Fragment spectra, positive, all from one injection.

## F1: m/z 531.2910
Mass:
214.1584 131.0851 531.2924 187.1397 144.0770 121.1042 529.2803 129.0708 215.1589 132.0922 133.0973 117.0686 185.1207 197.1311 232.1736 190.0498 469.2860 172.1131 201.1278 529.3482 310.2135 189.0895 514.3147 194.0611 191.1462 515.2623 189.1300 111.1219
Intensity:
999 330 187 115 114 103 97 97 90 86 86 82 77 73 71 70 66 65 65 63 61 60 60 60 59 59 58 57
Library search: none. No confident formula. By mass alone: 133.0973 C5H13N2O2+, 131.0851 C10H11+. Observed at 5.3 min.

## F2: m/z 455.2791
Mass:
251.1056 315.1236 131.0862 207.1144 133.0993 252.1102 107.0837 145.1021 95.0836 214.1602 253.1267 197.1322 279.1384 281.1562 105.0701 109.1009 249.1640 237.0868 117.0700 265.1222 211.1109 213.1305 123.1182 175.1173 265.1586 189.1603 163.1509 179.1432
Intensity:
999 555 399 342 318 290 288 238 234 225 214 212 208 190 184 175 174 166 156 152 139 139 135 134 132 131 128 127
Ion formula probably C28H39O5+. Observed at 5.3 min.

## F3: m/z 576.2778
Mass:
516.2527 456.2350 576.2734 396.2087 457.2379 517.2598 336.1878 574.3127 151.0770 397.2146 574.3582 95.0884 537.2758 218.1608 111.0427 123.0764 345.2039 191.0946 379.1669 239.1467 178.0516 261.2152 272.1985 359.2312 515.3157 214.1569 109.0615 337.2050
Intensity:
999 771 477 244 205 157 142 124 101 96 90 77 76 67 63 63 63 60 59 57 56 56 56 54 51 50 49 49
Ion formula probably C29H39N5NaO6+. This scan alone may not settle the call. Observed at 5.3 min.

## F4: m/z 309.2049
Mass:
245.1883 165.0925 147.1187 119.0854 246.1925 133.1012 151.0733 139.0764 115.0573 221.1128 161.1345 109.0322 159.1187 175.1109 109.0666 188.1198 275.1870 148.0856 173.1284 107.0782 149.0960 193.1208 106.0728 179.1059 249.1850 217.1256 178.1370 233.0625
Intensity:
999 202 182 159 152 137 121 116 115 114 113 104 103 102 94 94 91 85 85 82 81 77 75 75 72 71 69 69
Ion formula probably C18H29O4+. Observed at 5.5 min.

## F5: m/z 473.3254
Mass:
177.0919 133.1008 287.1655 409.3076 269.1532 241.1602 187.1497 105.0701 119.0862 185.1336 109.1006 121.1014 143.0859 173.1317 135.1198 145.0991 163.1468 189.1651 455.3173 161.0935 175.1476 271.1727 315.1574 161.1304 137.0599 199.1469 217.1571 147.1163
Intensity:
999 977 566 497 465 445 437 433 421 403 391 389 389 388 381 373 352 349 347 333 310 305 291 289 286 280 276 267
Ion formula C29H45O5+; adduct and structure open. Observed at 5.5 min.

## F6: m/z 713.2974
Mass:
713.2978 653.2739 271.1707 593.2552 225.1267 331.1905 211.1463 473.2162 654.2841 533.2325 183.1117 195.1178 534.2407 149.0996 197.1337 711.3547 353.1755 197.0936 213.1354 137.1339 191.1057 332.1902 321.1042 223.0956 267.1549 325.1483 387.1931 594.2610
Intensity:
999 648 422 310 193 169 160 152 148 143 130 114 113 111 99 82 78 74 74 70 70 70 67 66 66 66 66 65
Ion formula probably C32H50NaO16+. Observed at 5.5 min.

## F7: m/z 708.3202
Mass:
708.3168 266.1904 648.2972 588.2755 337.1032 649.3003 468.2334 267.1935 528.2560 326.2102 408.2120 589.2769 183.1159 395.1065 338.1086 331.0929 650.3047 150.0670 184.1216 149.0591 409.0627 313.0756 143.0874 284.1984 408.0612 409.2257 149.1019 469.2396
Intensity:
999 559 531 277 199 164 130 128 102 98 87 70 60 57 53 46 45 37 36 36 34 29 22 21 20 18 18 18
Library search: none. No confident formula. Losses from the precursor: C2H4O2 to 648.2972, C6H12O6 to 528.2560. Observed at 5.6 min.

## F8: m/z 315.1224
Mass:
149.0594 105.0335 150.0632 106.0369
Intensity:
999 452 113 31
[M+H]+ of C18H18O5, probably Diethylene glycol dibenzoate, O=C(OCCOCCOC(=O)c1ccccc1)c1ccccc1. Observed at 5.6 min.
Ranked candidates for C18H18O5 [M+H]+: 84% Diethylene glycol dibenzoate, O=C(OCCOCCOC(=O)c1ccccc1)c1ccccc1 | 16% not listed
Fragment ions: 105.0335 C7H5O+ benzoyl | 149.0594 C9H9O2+ (*CCOC(=O)c1ccccc1)

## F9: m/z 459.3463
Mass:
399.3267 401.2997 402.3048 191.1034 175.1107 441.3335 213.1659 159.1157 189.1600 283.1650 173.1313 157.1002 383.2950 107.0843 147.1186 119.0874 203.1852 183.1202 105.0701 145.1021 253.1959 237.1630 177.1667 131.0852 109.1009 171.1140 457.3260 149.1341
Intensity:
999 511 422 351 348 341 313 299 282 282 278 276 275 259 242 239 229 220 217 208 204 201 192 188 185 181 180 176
Ion formula C29H47O4+; adduct and structure open. Observed at 5.6 min.

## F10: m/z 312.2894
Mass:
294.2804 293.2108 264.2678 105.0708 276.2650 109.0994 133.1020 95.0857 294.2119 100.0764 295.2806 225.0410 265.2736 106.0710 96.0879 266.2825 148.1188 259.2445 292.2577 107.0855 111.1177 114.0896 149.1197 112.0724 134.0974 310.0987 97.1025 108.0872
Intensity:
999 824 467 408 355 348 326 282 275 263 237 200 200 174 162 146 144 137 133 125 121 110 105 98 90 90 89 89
A weak lead: SPB 19:2;O2, C19H37NO2, [M+H]+. Observed at 5.7 min.

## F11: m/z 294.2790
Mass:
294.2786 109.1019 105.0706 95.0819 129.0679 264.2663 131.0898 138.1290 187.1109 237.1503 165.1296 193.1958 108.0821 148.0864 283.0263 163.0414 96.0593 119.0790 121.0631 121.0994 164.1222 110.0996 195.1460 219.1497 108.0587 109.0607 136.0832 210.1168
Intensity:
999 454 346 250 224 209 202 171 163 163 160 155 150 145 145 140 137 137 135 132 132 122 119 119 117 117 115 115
Ion formula probably C19H36NO+. Observed at 5.7 min.

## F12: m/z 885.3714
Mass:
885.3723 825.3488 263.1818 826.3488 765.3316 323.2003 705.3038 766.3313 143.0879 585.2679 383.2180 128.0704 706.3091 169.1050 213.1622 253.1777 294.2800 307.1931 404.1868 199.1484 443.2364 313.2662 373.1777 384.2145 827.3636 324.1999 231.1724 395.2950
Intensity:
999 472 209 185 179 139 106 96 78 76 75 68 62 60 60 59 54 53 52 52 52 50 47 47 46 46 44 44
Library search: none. No confident formula. Losses from the precursor: C2H4O2 to 825.3488. By mass alone: 128.0704 C6H10NO2+. Observed at 5.7 min.

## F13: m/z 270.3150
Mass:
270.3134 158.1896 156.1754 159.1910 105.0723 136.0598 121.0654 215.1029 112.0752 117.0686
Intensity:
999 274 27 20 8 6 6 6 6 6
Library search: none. Ranked ion formulas (unconfirmed): C18H40N+, score 0.80. Assuming C18H40N+: main product ions: 158.1896 C10H24N+, 156.1754 C10H22N+. Observed at 5.7 min.

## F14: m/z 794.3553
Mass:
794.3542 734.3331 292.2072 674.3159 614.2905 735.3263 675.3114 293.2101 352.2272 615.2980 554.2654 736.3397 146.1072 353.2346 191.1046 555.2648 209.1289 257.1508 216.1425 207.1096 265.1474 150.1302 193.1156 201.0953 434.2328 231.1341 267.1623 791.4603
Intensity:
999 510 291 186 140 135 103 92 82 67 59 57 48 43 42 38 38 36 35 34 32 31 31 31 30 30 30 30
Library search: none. No confident formula. Losses from the precursor: C2H4O2 to 734.3331, C6H12O6 to 614.2905. Observed at 5.7 min.

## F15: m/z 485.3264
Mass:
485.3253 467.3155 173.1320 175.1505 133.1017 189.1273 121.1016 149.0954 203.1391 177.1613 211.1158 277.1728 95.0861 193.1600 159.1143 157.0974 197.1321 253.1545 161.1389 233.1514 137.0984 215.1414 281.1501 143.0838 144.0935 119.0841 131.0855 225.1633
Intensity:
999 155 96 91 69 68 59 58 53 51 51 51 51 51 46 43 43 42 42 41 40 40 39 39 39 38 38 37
Ion formula C30H45O5+; adduct and structure open. Observed at 5.8 min.

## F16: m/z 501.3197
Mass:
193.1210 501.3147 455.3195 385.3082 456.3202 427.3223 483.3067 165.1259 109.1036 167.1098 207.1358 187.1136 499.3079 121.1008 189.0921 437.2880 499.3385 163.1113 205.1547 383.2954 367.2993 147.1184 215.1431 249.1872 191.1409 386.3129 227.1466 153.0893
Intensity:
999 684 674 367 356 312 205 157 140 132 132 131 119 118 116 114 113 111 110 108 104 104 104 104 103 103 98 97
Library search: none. No confident formula. By mass alone: 121.1008 C9H13+. Observed at 5.8 min.

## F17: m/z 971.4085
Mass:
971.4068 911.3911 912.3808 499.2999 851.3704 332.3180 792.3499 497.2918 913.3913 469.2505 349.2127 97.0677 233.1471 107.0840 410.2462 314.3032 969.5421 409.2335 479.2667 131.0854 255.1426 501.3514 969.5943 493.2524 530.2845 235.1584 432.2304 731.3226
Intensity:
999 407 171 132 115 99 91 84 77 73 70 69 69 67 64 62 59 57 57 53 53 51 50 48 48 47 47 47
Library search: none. No confident formula. Losses from the precursor: C2H4O2 to 911.3911. By mass alone: 131.0854 C10H11+. Observed at 5.8 min.

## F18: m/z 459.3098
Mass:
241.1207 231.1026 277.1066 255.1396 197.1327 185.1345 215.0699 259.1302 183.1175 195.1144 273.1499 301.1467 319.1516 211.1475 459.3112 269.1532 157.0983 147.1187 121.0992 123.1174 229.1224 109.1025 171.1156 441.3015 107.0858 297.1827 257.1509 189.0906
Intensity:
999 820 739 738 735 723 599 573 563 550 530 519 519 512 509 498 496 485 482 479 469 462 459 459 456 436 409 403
Ion formula probably C28H43O5+. Observed at 5.8 min.

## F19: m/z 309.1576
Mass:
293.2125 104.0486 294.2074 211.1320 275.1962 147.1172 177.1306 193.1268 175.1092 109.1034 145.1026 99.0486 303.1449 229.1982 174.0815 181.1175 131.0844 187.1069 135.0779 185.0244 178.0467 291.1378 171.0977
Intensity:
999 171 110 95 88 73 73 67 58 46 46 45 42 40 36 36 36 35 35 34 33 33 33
Ion formula probably C17H22N2NaO2+. This ion alone may not settle the call. Some main peaks are unassigned, so the spectrum may be mixed. Observed at 5.8 min.

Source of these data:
Species: Atta texana
MS platform: maXis
Extract: dichloromethane-methanol (2:1)
Setting: fungus garden layer C
Material: fungus garden
Method: C18 reversed phase LC, maXis Q-TOF, ESI positive
Dataset: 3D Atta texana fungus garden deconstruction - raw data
Tags: Atta texana, Fungus-growing Atta texana
